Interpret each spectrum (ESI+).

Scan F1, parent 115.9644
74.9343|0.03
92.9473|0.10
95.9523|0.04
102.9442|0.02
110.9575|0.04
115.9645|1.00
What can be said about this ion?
Reads as inorganic or metal-containing ion. Retention time: 11.0 min.

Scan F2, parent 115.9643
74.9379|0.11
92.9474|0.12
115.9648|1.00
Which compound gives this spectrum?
Reads as inorganic or metal-containing ion. This scan alone may not settle the call. Retention time: 11.1 min.

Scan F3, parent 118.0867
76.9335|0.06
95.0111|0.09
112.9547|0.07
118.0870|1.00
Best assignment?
Ion formula probably C5H12NO2+. Retention time: 11.1 min.

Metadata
Species: Citrus sinensis
Mass spectrometer: maXis 4G
Preparation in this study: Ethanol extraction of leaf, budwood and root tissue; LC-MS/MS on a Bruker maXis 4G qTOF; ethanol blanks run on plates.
Health: Survivor
Disease rating: 1.5
Extract: ethanol
Setting: orchard grove
Strain: Parson Brown scion
Genotype: rootstock Sour Orange
Material: Leaf
Project: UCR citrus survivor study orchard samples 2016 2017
